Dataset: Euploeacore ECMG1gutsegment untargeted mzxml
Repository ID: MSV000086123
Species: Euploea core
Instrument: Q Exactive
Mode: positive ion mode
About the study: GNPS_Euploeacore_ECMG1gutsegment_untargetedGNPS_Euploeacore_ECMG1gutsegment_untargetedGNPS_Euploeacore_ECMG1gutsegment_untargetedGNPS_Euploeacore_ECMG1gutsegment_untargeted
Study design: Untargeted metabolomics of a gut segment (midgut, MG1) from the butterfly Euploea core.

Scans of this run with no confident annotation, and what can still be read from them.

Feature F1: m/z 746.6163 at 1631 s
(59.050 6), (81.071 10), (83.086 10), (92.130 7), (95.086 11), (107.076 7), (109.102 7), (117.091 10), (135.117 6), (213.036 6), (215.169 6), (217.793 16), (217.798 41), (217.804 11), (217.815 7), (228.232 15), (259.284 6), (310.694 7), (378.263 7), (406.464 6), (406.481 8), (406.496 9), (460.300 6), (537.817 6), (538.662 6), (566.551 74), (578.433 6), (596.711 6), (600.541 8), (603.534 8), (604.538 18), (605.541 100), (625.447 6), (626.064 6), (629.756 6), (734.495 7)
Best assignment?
Ion formula probably C42H84NO9+.

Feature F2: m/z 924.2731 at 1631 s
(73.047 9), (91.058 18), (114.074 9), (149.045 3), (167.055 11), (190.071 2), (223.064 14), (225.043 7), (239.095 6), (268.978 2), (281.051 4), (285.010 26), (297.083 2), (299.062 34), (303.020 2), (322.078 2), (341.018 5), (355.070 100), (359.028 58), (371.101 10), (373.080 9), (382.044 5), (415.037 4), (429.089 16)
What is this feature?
Reads as siloxane background ion.

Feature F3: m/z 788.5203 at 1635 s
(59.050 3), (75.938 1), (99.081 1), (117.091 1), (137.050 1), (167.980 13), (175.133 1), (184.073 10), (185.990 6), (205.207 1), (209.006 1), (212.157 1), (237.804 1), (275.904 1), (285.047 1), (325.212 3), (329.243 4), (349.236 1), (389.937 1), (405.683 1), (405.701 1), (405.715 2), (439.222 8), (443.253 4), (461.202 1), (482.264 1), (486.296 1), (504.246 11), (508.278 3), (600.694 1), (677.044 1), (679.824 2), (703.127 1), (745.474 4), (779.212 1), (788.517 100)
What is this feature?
Ion formula probably C43H76NNaO8P+.
Fragment ions: 59.050 C3H7O+ | 99.081 C6H11O+ | 117.091 C6H13O2+ | 175.133 C9H19O3+ | 349.236 C19H34NaO4+ | 439.222 C21H37NaO6P+ | 443.253 C21H41NaO6P+ | 482.264 C23H42NNaO6P+ | 486.296 C23H46NNaO6P+ | 788.517 C43H76NNaO8P+ precursor

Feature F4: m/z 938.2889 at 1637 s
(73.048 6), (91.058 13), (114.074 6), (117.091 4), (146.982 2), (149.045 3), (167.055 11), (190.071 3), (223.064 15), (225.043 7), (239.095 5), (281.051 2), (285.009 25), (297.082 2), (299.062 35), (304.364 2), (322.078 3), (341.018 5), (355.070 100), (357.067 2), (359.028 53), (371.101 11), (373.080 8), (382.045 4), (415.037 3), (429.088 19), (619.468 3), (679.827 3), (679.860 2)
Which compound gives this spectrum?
Reads as siloxane background ion.

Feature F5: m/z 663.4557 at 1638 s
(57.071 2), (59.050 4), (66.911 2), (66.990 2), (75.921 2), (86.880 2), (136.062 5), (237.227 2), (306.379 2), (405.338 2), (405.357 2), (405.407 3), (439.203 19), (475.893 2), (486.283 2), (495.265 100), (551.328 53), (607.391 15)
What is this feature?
Likely Tris(2,4-di-tert-butylphenyl)phosphate, CC(C)(C)c1ccc(OP(=O)(Oc2ccc(C(C)(C)C)cc2C(C)(C)C)Oc2ccc(C(C)(C)C)cc2C(C)(C)C)c(C(C)(C)C)c1 (C42H63O4P, [M+H]+). Likely class: Organic phosphoric acids and derivatives.
Fragment ions: 439.203 C26H32O4P+ | 495.265 C30H40O4P+ | 551.328 C34H48O4P+ | 607.391 C38H56O4P+ (loss of C4H8)
Candidates for C42H63O4P [M+H]+, with the chance of each: Tris(2,4-di-tert-butylphenyl)phosphate, CC(C)(C)c1ccc(OP(=O)(Oc2ccc(C(C)(C)C)cc2C(C)(C)C)Oc2ccc(C(C)(C)C)cc2C(C)(C)C)c(C(C)(C)C)c1 (78%) | tris(3,5-ditert-butylphenyl) phosphate, CC(C)(C)c1cc(OP(=O)(Oc2cc(C(C)(C)C)cc(C(C)(C)C)c2)Oc2cc(C(C)(C)C)cc(C(C)(C)C)c2)cc(C(C)(C)C)c1 (4%) | something else (18%)

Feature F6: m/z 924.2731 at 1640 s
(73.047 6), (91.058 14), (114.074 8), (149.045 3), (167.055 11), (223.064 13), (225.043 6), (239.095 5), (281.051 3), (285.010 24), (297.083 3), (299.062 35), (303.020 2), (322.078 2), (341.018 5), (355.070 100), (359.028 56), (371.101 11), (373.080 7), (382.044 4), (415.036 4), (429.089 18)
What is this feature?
Reads as siloxane background ion.

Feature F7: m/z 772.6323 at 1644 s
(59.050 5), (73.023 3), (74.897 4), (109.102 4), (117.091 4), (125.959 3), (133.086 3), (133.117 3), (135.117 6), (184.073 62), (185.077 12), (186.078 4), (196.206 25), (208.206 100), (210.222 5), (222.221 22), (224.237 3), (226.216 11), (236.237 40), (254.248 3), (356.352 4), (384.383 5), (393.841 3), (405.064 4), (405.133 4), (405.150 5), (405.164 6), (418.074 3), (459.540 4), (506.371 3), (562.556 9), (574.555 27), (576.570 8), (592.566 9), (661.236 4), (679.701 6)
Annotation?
Fragments with one fitting formula: 135.117 C10H15+, 59.050 C3H7O+.

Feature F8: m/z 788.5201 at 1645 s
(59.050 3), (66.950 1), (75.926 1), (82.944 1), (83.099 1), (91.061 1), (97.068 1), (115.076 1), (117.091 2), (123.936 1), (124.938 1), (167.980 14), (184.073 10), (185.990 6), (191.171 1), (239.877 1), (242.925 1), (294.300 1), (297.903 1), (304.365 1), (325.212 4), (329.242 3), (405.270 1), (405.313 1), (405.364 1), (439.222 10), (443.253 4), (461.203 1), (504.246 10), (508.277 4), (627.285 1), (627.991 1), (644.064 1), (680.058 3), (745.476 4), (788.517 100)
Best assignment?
Ion formula probably C43H76NNaO8P+.
Fragment ions: 59.050 C3H7O+ | 115.076 C6H11O2+ | 117.091 C6H13O2+ | 439.222 C21H37NaO6P+ | 443.253 C21H41NaO6P+ | 745.476 C41H71NaO8P+ (loss of C2H5N) | 788.517 C43H76NNaO8P+ precursor

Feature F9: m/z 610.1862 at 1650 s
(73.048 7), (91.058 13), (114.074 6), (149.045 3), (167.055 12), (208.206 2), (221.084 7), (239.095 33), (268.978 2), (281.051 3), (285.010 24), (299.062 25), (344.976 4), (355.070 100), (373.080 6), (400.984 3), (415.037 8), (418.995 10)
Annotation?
Reads as siloxane background ion.

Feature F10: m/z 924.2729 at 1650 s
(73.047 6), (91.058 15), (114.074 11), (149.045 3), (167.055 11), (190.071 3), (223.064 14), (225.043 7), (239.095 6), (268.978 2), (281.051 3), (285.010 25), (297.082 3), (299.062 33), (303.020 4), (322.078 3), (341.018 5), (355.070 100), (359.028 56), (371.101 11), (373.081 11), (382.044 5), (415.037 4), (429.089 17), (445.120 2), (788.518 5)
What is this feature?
Reads as siloxane background ion.

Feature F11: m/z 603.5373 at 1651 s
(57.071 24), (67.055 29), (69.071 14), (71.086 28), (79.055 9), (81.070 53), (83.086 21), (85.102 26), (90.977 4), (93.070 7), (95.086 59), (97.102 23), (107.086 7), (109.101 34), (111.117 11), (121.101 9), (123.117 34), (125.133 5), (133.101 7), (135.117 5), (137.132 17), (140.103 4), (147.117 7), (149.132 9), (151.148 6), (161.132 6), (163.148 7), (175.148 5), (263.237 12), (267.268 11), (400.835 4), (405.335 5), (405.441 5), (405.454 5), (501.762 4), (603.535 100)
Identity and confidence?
C39H71O4+; most likely C39H72O5 as [M+H-H2O]+. No structure assigned. Likely class: Glycerolipids.
Fragment ions: 57.071 C4H9+ | 67.055 C5H7+ | 69.071 C5H9+ | 71.086 C5H11+ | 79.055 C6H7+ | 81.070 C6H9+ | 83.086 C6H11+ | 85.102 C6H13+ | 93.070 C7H9+ | 95.086 C7H11+ | 97.102 C7H13+ | 107.086 C8H11+ | 109.101 C8H13+ | 111.117 C8H15+ | 121.101 C9H13+ | 123.117 C9H15+ | 125.133 C9H17+ | 133.101 C10H13+ | 135.117 C10H15+ | 137.132 C10H17+ | 147.117 C11H15+ | 149.132 C11H17+ | 151.148 C11H19+ | 161.132 C12H17+ | 163.148 C12H19+ | 175.148 C13H19+ | 263.237 C18H31O+ | 267.268 C18H35O+ | 405.335 C26H45O3+ | 603.535 C39H71O4+ precursor

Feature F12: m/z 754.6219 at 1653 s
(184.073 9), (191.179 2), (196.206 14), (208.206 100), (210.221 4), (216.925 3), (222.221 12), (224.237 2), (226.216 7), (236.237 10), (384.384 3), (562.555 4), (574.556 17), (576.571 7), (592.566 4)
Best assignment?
Tentatively the lipid HexCer 38:2;O2 (C44H83NO8, [M+H]+).
Fragment ions: 196.206 C13H26N+ | 208.206 C14H26N+ | 222.221 C15H28N+ | 226.216 C14H28NO+ | 236.237 C16H30N+ | 562.555 C37H72NO2+ | 574.556 C38H72NO2+ | 576.571 C38H74NO2+ | 592.566 C38H74NO3+

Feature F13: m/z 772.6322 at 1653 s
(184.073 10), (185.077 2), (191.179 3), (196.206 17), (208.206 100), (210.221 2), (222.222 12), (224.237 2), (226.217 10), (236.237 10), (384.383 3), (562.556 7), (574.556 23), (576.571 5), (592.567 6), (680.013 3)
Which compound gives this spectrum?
Tentatively the lipid HexCer 38:1;O3 (C44H85NO9, [M+H]+).
Fragment ions: 196.206 C13H26N+ | 208.206 C14H26N+ | 222.222 C15H28N+ | 226.217 C14H28NO+ | 236.237 C16H30N+ | 562.556 C37H72NO2+ | 574.556 C38H72NO2+ | 576.571 C38H74NO2+ | 592.567 C38H74NO3+

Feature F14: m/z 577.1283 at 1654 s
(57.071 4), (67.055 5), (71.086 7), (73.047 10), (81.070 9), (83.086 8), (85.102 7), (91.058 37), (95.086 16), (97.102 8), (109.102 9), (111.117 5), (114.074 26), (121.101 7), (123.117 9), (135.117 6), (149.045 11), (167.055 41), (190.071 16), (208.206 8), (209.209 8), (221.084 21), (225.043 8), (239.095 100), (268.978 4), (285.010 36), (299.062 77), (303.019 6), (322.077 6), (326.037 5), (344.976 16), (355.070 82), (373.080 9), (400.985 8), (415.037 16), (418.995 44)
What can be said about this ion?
Reads as siloxane background ion.

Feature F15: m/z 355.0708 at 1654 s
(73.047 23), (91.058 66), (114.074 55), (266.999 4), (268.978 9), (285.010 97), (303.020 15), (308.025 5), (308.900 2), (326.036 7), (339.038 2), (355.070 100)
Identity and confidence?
Reads as siloxane background ion.

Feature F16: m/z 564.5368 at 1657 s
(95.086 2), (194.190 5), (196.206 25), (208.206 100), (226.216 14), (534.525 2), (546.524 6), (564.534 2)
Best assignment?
C36H70NO3+; most likely C36H69NO3 as [M+H]+. No structure assigned. Likely class: Sphingolipids.
Fragment ions: 194.190 C13H24N+ | 196.206 C13H26N+ | 208.206 C14H26N+ | 226.216 C14H28NO+ | 546.524 C36H68NO2+ (loss of H2O) | 564.534 C36H70NO3+ precursor
